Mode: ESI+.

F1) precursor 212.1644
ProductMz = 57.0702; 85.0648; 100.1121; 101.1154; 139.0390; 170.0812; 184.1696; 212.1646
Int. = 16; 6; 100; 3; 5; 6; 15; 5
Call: Likely formula C12H21NO2 ([M+H]+, ion C12H22NO2+). Observed at 6.4 min.
Fragment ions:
  212.1646 C12H22NO2+ (precursor)
  184.1696 C11H22NO+
  100.1121 C6H14N+
  85.0648 C5H9O+
  57.0702 C4H9+

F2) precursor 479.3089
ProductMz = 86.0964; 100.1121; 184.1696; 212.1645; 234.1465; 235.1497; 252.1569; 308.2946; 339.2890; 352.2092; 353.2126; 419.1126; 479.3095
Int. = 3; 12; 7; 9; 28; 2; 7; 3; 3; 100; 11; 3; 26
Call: Small ions: 100.1121 C6H14N+. Candidate ion formulas, none certain: C24H44N2NaO6+ (score 0.14, explains 83%). Observed at 6.4 min.

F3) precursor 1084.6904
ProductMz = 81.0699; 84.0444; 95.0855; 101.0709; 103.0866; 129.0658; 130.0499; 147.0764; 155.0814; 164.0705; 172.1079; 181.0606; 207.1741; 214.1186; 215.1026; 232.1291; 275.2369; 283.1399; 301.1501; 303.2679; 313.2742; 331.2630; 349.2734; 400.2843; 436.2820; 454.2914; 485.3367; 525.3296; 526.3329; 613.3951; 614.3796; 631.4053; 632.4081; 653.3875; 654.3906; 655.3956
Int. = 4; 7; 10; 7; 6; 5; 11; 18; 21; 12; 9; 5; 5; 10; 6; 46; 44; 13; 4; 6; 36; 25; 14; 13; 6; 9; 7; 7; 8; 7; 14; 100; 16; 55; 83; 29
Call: Small ions: 172.1079 C7H14N3O2+, 155.0814 C7H11N2O2+, 147.0764 C5H11N2O3+, 130.0499 C5H8NO3+, 103.0866 C4H11N2O+, 101.0709 C4H9N2O+, 95.0855 C7H11+, 84.0444 C4H6NO+. Observed at 6.4 min.

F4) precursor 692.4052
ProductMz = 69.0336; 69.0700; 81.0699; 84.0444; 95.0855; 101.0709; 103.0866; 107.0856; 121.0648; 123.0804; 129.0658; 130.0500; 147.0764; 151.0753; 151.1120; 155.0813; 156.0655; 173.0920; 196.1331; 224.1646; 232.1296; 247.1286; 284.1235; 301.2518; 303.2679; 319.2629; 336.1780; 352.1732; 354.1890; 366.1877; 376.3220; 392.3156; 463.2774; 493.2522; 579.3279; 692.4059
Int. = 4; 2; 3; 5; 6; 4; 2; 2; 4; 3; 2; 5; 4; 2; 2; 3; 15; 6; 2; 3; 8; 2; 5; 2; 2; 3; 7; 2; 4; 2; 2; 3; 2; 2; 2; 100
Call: Small ions: 173.0920 C7H13N2O3+, 156.0655 C7H10NO3+, 151.1120 C10H15O+, 147.0764 C5H11N2O3+, 130.0500 C5H8NO3+, 129.0658 C5H9N2O2+, 123.0804 C8H11O+, 121.0648 C8H9O+, 107.0856 C8H11+, 103.0866 C4H11N2O+, 101.0709 C4H9N2O+, 95.0855 C7H11+, 84.0444 C4H6NO+, 81.0699 C6H9+, 69.0700 C5H9+, 69.0336 C4H5O+. Observed at 6.4 min.

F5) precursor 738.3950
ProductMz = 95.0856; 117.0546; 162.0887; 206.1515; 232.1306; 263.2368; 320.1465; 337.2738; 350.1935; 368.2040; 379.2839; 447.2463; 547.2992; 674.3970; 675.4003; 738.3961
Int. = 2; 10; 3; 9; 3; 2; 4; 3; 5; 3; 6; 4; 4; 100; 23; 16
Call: Best ion formula, uncertain: C35H61KN3O11+. This ion alone may not settle the call. Observed at 6.4 min.

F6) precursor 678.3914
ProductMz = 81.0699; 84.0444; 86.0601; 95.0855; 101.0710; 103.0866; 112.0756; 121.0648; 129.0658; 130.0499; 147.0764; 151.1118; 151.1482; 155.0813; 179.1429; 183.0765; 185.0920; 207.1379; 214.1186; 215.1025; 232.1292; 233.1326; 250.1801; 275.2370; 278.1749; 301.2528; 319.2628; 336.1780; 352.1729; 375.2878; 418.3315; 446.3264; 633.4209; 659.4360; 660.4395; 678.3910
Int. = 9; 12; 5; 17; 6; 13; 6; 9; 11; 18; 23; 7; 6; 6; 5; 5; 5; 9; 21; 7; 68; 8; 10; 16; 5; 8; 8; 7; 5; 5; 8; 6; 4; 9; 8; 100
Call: Best ion formula, uncertain: C33H57N3NaO10+. This ion alone may not settle the call. Observed at 6.4 min.
Fragment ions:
  678.3910 C33H57N3NaO10+ (precursor)
  446.3264 C27H44NO4+
  418.3315 C26H44NO3+
  319.2628 C21H35O2+
  301.2528 C21H33O+
  278.1749 C16H24NO3+
  275.2370 C19H31O+
  250.1801 C15H24NO2+
  232.1292 C9H18N3O4+
  215.1025 C9H15N2O4+
  214.1186 C9H16N3O3+
  207.1379 C13H19O2+
  185.0920 C8H13N2O3+
  183.0765 C8H11N2O3+
  179.1429 C12H19O+
  155.0813 C7H11N2O2+
  151.1482 C11H19+
  151.1118 C10H15O+
  147.0764 C5H11N2O3+
  130.0499 C5H8NO3+
  129.0658 C5H9N2O2+
  121.0648 C8H9O+
  112.0756 C6H10NO+
  103.0866 C4H11N2O+
  101.0710 C4H9N2O+
  95.0855 C7H11+
  86.0601 C4H8NO+
  84.0444 C4H6NO+
  81.0699 C6H9+

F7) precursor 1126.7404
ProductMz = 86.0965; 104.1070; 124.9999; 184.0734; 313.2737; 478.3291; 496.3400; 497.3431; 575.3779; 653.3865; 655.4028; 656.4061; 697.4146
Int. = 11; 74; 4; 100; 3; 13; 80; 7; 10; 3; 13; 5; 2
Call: Small ions: 104.1070 C5H14NO+, 86.0965 C5H12N+. Observed at 6.5 min.

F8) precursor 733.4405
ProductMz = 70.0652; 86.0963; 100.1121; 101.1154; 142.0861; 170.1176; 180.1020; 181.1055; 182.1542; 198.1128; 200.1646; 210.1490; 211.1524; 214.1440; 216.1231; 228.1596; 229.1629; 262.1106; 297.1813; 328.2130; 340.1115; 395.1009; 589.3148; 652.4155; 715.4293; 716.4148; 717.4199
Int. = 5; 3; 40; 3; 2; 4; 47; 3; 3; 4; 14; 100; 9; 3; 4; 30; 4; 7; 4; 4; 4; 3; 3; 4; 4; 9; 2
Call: Small ions: 100.1121 C6H14N+. Candidate ion formulas, none certain: C38H61N4O10+ (score 0.22, explains 92%). Observed at 6.5 min.

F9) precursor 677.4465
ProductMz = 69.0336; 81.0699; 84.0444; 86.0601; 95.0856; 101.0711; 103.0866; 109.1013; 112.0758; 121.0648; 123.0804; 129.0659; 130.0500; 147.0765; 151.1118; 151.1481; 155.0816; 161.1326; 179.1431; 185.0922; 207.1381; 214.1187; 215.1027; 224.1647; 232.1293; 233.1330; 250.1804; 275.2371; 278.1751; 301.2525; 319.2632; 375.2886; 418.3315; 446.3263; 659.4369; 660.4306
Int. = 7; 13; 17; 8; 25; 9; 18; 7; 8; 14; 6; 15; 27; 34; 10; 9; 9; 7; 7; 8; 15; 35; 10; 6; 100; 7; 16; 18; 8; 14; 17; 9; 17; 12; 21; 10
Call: Mass differences fit H2O to 659.4369. Small ions: 161.1326 C12H17+, 155.0816 C7H11N2O2+, 151.1481 C11H19+, 151.1118 C10H15O+, 147.0765 C5H11N2O3+, 130.0500 C5H8NO3+, 129.0659 C5H9N2O2+, 123.0804 C8H11O+, 121.0648 C8H9O+, 112.0758 C6H10NO+, 109.1013 C8H13+, 103.0866 C4H11N2O+, 101.0711 C4H9N2O+, 95.0856 C7H11+, 86.0601 C4H8NO+, 84.0444 C4H6NO+, 81.0699 C6H9+, 69.0336 C4H5O+. Candidate ion formulas, none certain: C36H61N4O8+ (score 0.09, explains 96%). Observed at 6.5 min.

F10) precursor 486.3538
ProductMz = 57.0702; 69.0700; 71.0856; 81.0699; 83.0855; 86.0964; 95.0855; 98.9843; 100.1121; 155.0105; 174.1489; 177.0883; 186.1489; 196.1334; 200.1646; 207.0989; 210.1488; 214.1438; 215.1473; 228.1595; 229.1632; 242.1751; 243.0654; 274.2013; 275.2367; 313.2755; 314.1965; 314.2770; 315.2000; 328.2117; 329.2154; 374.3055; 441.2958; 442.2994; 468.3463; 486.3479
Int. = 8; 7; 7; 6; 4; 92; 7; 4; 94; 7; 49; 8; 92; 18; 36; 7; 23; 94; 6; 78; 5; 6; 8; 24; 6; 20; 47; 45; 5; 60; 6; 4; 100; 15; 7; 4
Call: Likely formula C25H44N2O6 ([M+NH4]+, ion C25H48N3O6+). Observed at 6.5 min.
Fragment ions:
  441.2958 C23H41N2O6+
  374.3055 C24H40NO2+
  328.2117 C17H30NO5+
  314.1965 C16H28NO5+
  313.2755 C22H35N+•
  275.2367 C19H31O+
  274.2013 C14H28NO4+
  243.0654 C14H11O4+
  242.1751 C13H24NO3+
  228.1595 C12H22NO3+
  214.1438 C11H20NO3+
  210.1488 C12H20NO2+
  200.1646 C11H22NO2+
  196.1334 C11H18NO2+
  186.1489 C10H20NO2+
  174.1489 C9H20NO2+
  100.1121 C6H14N+
  95.0855 C7H11+
  86.0964 C5H12N+
  81.0699 C6H9+
  71.0856 C5H11+
  69.0700 C5H9+
  57.0702 C4H9+

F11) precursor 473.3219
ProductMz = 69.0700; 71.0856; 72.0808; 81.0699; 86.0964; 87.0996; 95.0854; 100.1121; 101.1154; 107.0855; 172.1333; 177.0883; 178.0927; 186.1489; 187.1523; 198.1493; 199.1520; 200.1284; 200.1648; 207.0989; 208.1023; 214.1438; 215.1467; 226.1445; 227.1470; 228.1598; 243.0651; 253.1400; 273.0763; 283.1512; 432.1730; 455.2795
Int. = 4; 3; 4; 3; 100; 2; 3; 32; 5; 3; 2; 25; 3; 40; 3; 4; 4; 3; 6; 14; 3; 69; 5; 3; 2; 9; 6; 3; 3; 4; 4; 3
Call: Best ion formula, uncertain: C24H45N2O7+. Observed at 6.5 min.
Fragment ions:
  243.0651 C14H11O4+
  228.1598 C12H22NO3+
  214.1438 C11H20NO3+
  200.1648 C11H22NO2+
  198.1493 C11H20NO2+
  186.1489 C10H20NO2+
  100.1121 C6H14N+
  86.0964 C5H12N+
  69.0700 C5H9+

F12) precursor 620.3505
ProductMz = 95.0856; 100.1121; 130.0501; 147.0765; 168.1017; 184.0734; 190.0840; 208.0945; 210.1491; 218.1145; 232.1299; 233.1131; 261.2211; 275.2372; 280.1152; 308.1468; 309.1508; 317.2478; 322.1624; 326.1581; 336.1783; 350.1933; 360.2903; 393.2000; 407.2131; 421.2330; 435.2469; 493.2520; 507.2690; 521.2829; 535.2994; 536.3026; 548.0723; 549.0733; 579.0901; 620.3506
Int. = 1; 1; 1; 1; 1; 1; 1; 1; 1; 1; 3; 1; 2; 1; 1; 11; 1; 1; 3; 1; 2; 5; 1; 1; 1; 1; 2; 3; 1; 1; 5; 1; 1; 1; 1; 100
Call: Likely formula C30H51N3O9 ([M+Na]+, ion C30H51N3NaO9+). Observed at 6.5 min.
Fragment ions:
  620.3506 C30H51N3NaO9+ (precursor)
  521.2829 C25H42N2NaO8+
  493.2520 C23H38N2NaO8+
  435.2469 C21H36N2NaO6+
  421.2330 C22H33N2O6+
  393.2000 C18H30N2NaO6+
  360.2903 C23H38NO2+
  336.1783 C16H27NNaO5+
  326.1581 C14H25NNaO6+
  317.2478 C21H33O2+
  308.1468 C14H23NNaO5+
  275.2372 C19H31O+
  261.2211 C18H29O+
  233.1131 C9H17N2O5+
  210.1491 C12H20NO2+
  208.0945 C9H15NNaO3+
  190.0840 C9H13NNaO2+
  184.0734 C10H11NNaO+
  168.1017 C9H14NO2+
  147.0765 C5H11N2O3+
  130.0501 C5H8NO3+
  100.1121 C6H14N+
  95.0856 C7H11+
Structure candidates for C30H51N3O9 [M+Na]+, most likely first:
  0.10 CCC(C)C1C(=O)OC(C(C)C)C(=O)N(C)C(C)C(=O)OC(C(C)C)C(=O)N(C)C(C)C(=O)OC(C(C)C)C(=O)N1C (in silico)
  0.90 other

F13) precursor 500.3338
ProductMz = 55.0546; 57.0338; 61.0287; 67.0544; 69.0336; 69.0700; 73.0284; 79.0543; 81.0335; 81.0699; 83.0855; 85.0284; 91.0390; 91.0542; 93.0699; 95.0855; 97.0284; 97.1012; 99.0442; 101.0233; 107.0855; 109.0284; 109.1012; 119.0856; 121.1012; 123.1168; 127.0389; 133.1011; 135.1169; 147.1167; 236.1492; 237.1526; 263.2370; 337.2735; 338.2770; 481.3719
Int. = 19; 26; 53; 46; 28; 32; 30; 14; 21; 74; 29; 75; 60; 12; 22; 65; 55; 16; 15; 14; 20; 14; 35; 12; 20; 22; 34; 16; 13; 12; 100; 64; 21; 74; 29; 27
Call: Small ions: 147.1167 C11H15+, 135.1169 C10H15+, 133.1011 C10H13+, 127.0389 C6H7O3+, 123.1168 C9H15+, 121.1012 C9H13+, 119.0856 C9H11+, 109.1012 C8H13+, 109.0284 C6H5O2+, 107.0855 C8H11+, 101.0233 C4H5O3+, 99.0442 C5H7O2+, 97.1012 C7H13+, 97.0284 C5H5O2+, 95.0855 C7H11+, 93.0699 C7H9+, 91.0542 C7H7+, 91.0390 C3H7O3+, 85.0284 C4H5O2+, 83.0855 C6H11+, 81.0699 C6H9+, 81.0335 C5H5O+, 79.0543 C6H7+, 73.0284 C3H5O2+, 69.0700 C5H9+, 69.0336 C4H5O+, 67.0544 C5H7+, 61.0287 C2H5O2+, 57.0338 C3H5O+, 55.0546 C4H7+. Observed at 6.5 min.

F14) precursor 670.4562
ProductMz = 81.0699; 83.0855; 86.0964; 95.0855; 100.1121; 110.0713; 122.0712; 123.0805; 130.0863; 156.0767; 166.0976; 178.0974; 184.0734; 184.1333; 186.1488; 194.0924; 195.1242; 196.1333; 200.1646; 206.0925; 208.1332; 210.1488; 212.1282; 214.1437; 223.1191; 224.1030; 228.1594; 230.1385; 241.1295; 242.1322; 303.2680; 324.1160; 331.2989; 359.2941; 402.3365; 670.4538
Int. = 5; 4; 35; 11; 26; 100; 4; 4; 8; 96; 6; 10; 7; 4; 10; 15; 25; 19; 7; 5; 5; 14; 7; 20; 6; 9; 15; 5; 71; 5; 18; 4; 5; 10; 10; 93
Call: Small ions: 166.0976 C8H12N3O+, 156.0767 C6H10N3O2+, 130.0863 C6H12NO2+, 110.0713 C5H8N3+, 100.1121 C6H14N+, 95.0855 C7H11+, 86.0964 C5H12N+, 81.0699 C6H9+. Observed at 6.5 min.

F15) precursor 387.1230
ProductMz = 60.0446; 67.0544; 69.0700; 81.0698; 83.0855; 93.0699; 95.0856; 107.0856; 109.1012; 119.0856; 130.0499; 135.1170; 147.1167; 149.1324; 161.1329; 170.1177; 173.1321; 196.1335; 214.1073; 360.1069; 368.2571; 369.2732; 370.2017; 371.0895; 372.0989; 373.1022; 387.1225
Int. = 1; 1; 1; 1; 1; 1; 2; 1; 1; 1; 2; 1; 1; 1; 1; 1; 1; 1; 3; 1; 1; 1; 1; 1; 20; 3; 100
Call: Small ions: 170.1177 C9H16NO2+, 130.0499 C5H8NO3+, 95.0856 C7H11+, 81.0698 C6H9+. Observed at 6.6 min.

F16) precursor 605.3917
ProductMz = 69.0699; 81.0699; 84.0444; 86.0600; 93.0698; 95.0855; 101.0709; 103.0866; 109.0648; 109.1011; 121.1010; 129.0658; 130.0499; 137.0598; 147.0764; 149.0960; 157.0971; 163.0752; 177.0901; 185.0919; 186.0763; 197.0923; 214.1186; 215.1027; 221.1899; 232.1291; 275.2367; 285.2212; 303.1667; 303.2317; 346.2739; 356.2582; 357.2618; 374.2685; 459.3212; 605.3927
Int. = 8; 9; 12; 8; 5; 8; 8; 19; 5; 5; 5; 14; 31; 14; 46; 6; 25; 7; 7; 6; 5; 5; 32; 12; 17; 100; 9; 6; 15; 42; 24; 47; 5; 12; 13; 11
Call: Small ions: 157.0971 C7H13N2O2+, 149.0960 C10H13O+, 147.0764 C5H11N2O3+, 130.0499 C5H8NO3+, 129.0658 C5H9N2O2+, 121.1010 C9H13+, 109.0648 C7H9O+, 103.0866 C4H11N2O+, 101.0709 C4H9N2O+, 95.0855 C7H11+, 86.0600 C4H8NO+, 84.0444 C4H6NO+, 81.0699 C6H9+, 69.0699 C5H9+. Candidate ion formulas, none certain: C32H53N4O7+ (score 0.48, explains 100%). Observed at 6.6 min.

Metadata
Organism: Alternaria
Acquired on: Q Exactive
Time: 3 weeks
Material: fungal culture extract
Method: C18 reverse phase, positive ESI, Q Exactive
Extract: ethyl acetate
Data set: Chemical and Genetic Fungal Diversity
Accession: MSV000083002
